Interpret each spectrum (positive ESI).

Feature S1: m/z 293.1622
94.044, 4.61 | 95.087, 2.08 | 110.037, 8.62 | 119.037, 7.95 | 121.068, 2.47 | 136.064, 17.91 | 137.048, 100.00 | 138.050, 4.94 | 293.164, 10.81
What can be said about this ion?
Tentative formulas, best first: C11H25N4O3S+, score 0.14; C14H21N4O3+, score 0.09. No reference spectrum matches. It comes off at 2.4 min.

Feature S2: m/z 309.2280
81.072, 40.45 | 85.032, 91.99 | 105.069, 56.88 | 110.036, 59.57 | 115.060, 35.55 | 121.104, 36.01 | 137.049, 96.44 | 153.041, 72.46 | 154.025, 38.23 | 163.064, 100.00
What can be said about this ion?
No formula scored well. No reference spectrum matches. It comes off at 2.4 min.

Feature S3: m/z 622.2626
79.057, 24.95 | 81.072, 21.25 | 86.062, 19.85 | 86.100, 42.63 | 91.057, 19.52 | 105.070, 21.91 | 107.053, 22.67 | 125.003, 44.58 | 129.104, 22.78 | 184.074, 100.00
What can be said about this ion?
By mass alone: 129.104 C6H13N2O+, 105.070 C8H9+. No formula scored well. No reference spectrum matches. It comes off at 2.4 min.

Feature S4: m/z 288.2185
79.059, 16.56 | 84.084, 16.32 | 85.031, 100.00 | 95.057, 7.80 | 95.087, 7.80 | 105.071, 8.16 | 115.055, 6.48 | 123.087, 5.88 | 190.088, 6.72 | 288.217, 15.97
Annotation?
Tentative composition C15H30NO4+. Much of the strong signal is not assigned to this ion. It comes off at 2.5 min.

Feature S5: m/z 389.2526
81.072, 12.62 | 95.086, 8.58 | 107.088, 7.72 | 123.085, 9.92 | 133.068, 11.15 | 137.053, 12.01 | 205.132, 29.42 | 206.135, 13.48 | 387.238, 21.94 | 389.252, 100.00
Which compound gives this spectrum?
By mass alone: 95.086 C7H11+. No formula scored well. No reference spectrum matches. It comes off at 2.5 min.

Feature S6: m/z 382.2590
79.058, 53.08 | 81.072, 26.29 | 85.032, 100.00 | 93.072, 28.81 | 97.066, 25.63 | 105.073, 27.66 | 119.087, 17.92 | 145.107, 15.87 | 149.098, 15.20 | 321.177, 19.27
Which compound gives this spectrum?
Tentative composition C21H36NO5+. Much of the strong signal is not assigned to this ion. It comes off at 2.5 min.

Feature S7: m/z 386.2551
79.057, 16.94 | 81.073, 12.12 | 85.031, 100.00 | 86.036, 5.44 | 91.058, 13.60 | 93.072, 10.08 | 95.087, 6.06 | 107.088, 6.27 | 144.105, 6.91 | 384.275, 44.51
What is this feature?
Tentative composition C20H36NO6+. This scan alone may not settle the call. Much of the strong signal is not assigned to this ion. It comes off at 2.6 min.

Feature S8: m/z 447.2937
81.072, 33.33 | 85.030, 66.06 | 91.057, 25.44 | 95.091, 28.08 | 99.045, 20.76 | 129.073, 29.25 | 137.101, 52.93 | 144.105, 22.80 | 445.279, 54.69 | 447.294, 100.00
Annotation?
By mass alone: 85.030 C4H5O2+, 81.072 C6H9+. No formula scored well. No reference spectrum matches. It comes off at 2.6 min.

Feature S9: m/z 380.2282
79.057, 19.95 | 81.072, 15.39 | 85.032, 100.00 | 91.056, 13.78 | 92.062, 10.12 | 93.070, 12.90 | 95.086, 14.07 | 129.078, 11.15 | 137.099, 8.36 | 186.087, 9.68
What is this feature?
Tentative composition C17H34NO8+. This scan alone may not settle the call. Much of the strong signal is not assigned to this ion. It comes off at 2.6 min.

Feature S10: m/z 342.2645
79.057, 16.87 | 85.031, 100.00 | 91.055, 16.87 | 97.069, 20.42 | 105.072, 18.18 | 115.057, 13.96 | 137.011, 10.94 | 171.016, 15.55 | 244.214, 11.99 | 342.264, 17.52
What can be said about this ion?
Tentative composition C19H36NO4+. Much of the strong signal is not assigned to this ion. It comes off at 2.7 min.

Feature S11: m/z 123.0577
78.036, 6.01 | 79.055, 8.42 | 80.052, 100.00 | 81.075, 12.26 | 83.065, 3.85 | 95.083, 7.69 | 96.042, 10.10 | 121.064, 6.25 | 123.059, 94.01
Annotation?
Precursor loses HNCO to 80.052. By mass alone: 79.055 C6H7+. No formula scored well. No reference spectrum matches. It comes off at 2.7 min.

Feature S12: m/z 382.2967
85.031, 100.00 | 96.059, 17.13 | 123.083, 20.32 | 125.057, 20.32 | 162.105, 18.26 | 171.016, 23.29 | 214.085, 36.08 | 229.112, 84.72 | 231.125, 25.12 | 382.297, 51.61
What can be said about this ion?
Tentative composition C22H40NO4+. This scan alone may not settle the call. Much of the strong signal is not assigned to this ion. It comes off at 2.7 min.

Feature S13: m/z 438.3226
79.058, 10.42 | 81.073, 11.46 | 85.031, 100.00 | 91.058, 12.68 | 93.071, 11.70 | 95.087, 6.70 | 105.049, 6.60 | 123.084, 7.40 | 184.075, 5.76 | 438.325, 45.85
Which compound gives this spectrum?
Tentative composition C25H44NO5+. Much of the strong signal is not assigned to this ion. It comes off at 2.7 min.

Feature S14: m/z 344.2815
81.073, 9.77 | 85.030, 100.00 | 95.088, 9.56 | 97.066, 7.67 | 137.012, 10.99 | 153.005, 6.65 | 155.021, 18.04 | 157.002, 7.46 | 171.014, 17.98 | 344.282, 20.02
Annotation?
Tentative composition C19H38NO4+. Much of the strong signal is not assigned to this ion. It comes off at 2.7 min.

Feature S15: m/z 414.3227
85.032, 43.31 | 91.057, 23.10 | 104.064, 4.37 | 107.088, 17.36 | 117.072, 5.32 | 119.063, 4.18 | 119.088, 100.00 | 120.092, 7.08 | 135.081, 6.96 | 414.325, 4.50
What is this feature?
Tentative composition C23H44NO5+. This scan alone may not settle the call. Much of the strong signal is not assigned to this ion. It comes off at 2.8 min.

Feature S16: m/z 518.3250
79.055, 6.92 "C6H7+" | 81.072, 6.27 | 86.100, 40.21 | 93.073, 5.83 | 98.986, 9.98 | 104.109, 15.12 | 125.002, 46.39 | 184.076, 100.00 | 185.078, 7.31 | 518.321, 15.76 "C26H49NO7P+ precursor"
Best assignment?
Ion C26H49NO7P+, likely [M+H]+ of C26H48NO7P; structure open. Estimated probability 0.73. It comes off at 2.8 min.

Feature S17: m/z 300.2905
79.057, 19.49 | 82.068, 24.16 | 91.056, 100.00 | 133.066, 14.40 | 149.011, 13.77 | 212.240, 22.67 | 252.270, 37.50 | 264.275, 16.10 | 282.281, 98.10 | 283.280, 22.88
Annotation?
Ion formula C18H38NO2+; adduct and structure open. Much of the strong signal is not assigned to this ion. It comes off at 2.9 min.

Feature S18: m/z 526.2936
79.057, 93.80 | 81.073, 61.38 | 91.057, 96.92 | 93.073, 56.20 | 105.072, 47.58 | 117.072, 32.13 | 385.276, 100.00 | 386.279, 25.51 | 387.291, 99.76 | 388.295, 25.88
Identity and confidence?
Tentative composition C27H45NO7P+. This scan alone may not settle the call. Much of the strong signal is not assigned to this ion. It comes off at 3.0 min.

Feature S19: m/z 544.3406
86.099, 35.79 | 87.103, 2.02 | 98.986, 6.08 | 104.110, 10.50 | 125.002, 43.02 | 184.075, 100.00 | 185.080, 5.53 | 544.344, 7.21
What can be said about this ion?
Tentatively the lipid LPC 20:4 (C28H50NO7P, [M+H]+). Estimated probability 0.61. It comes off at 3.0 min.

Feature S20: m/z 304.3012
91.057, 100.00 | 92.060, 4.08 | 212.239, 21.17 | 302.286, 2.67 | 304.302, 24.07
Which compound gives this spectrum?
Tentative composition C21H38N+. This scan alone may not settle the call. Much of the strong signal is not assigned to this ion. It comes off at 3.0 min.

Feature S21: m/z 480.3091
81.072, 18.65 | 83.089, 20.00 | 86.099, 100.00 | 98.987, 37.01 | 104.109, 59.77 | 125.003, 91.11 | 184.076, 61.72 | 240.100, 15.44 | 339.291, 61.87 "C21H39O3+" | 480.315, 21.42
Identity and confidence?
Tentative composition C23H47NO7P+. Class: Glycerophospholipids. This scan alone may not settle the call. Estimated probability 0.89. It comes off at 3.1 min.

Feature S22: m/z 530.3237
79.057, 100.00 | 81.073, 86.23 | 91.057, 88.13 | 93.071, 97.66 "C7H9+" | 95.089, 46.83 | 105.072, 65.87 | 119.087, 73.54 "C9H11+" | 386.279, 54.88 "C21H41NO3P+" | 387.290, 52.34 "C25H39O3+" | 389.305, 94.92 "C25H41O3+"
What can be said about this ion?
Ion formula C27H49NO7P+; adduct and structure open. Estimated probability 0.99. It comes off at 3.1 min.

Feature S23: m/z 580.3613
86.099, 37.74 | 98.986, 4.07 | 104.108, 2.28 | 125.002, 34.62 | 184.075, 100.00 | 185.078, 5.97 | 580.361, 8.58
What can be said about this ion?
Ion C28H55NO9P+, likely [M+H]+ of C28H54NO9P; structure open. Estimated probability 0.93. It comes off at 3.2 min.

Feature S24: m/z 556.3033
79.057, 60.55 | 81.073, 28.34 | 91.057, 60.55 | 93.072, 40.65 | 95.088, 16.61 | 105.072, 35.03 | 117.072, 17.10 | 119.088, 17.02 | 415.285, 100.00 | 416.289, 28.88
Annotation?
Precursor loses C2H8NO4P to 415.285. No formula scored well. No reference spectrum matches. It comes off at 3.2 min.

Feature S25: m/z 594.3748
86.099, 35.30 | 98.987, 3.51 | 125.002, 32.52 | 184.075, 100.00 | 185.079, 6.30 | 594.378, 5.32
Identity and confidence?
Likely the lipid PC 21:1;O (C29H57NO9P, [M]+). Estimated probability 0.84. It comes off at 3.2 min.

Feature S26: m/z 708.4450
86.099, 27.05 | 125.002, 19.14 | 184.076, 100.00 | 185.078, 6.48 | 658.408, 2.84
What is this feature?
Tentative composition C35H67NO11P+. It comes off at 3.2 min.

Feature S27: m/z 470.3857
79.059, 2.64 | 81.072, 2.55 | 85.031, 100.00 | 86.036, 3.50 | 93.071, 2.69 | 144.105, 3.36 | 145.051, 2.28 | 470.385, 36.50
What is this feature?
Tentative composition C27H52NO5+. Another ion of the same compound would help confirm this. Much of the strong signal is not assigned to this ion. It comes off at 3.2 min.

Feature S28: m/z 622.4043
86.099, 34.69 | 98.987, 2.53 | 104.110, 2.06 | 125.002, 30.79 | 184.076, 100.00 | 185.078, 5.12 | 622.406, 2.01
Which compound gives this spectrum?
Tentatively the lipid PC 23:1;O (C31H60NO9P, [M+H]+). Estimated probability 0.93. It comes off at 3.3 min.

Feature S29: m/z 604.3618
79.057, 5.37 | 81.072, 8.55 | 86.099, 28.00 | 98.986, 10.74 | 109.067, 6.98 | 125.002, 23.78 | 184.076, 100.00 | 185.080, 4.68 | 341.306, 13.13 "C21H41O3+" | 463.345, 12.06 "C28H47O5+"
Identity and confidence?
Tentative composition C30H55NO9P+. Estimated probability 0.58. It comes off at 3.3 min.

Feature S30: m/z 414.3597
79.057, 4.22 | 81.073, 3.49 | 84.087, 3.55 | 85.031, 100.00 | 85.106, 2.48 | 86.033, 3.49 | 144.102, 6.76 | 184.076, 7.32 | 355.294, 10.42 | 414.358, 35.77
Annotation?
Tentative composition C24H48NO4+. Much of the strong signal is not assigned to this ion. It comes off at 3.3 min.

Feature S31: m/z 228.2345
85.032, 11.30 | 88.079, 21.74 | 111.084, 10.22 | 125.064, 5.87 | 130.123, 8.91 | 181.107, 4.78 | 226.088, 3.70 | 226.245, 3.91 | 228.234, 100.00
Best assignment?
Tentative composition C14H30NO+. This scan alone may not settle the call. It comes off at 3.3 min.

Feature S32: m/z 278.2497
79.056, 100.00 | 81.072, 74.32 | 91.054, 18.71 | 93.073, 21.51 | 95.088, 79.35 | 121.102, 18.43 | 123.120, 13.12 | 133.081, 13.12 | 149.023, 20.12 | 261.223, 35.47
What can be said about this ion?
Tentative composition C18H32NO+. Much of the strong signal is not assigned to this ion. It comes off at 3.4 min.

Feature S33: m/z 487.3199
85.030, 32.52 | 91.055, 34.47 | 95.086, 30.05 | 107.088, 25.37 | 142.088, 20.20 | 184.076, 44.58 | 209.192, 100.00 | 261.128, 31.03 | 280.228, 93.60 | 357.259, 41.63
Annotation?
By mass alone: 95.086 C7H11+, 91.055 C7H7+. Possible markers: 91.055 (benzyl or tropylium). No formula scored well. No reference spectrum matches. It comes off at 3.4 min.

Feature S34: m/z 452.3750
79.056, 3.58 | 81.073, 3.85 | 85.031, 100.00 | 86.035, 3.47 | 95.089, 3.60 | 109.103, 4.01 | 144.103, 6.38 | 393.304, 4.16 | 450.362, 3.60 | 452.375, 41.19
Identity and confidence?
Tentative composition C27H50NO4+. This scan alone may not settle the call. Much of the strong signal is not assigned to this ion. It comes off at 3.4 min.

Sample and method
Species: Mus musculus
Instrument: maXis
Material: heart tissue
Health: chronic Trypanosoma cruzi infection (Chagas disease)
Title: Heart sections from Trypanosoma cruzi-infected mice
